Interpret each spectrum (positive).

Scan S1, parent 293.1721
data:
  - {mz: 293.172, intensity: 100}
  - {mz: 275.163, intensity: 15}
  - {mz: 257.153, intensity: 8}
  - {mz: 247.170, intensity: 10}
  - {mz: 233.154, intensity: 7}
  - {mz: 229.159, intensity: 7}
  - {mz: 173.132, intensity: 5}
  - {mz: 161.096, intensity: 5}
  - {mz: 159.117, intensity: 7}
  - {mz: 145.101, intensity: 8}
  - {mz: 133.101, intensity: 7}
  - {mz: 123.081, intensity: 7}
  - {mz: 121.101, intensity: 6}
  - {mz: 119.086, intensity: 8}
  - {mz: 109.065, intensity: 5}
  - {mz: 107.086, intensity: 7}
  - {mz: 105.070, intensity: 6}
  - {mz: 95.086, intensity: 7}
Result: Neutral losses: H2O to 275.163, 2 H2O to 257.153. C15H26NaO4+; most likely C15H26O4 as [M+Na]+. No structure assigned. A better scan would help confirm this. Estimated probability 0.75. Retention 7.6 min.

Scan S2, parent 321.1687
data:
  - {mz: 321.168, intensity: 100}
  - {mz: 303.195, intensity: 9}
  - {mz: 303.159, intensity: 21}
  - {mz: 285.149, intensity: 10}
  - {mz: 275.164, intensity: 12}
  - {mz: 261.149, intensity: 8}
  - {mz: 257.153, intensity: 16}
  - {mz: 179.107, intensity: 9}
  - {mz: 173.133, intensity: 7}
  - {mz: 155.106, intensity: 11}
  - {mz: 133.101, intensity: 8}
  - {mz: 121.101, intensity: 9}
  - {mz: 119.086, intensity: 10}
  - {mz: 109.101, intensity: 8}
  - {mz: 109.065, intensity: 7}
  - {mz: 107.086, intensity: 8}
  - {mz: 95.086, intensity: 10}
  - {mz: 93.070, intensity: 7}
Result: Neutral losses: H2O to 303.159, 2 H2O to 285.149, CH2O2 to 275.164, CH2O2 + H2O to 257.153. Low-mass fragments fit 119.086 C9H11+, 107.086 C8H11+, 95.086 C7H11+. Retention 7.6 min.

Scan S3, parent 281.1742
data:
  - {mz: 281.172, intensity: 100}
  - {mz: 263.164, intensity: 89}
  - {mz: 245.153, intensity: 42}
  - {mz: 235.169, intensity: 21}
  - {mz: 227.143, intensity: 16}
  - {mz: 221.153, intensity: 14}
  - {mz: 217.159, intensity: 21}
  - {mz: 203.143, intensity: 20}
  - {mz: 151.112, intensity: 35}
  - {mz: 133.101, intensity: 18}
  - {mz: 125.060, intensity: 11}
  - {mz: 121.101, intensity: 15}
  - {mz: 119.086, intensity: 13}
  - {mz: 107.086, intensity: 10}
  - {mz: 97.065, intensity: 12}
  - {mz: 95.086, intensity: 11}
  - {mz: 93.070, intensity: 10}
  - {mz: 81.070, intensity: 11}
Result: Neutral losses: H2O to 263.164, 2 H2O to 245.153, CH2O2 to 235.169, CH2O2 + H2O to 217.159. Low-mass fragments fit 151.112 C10H15O+, 119.086 C9H11+, 97.065 C6H9O+. Candidate ion formulas, none certain: C16H25O4+ 0.92. Top candidate: [M+H]+ of C16H24O4. Retention 7.7 min.

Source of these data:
Source given for the study: environmental samples
Acquired on: Q Exactive
Preparation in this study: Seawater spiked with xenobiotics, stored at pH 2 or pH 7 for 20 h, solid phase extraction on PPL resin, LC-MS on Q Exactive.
Storage ph: 7
Dose: 0 ng
Setting: coastal seawater pier
Time: 20 h
Treatment: xenobiotic mix spike
Material: seawater extracted on PPL resin
Study: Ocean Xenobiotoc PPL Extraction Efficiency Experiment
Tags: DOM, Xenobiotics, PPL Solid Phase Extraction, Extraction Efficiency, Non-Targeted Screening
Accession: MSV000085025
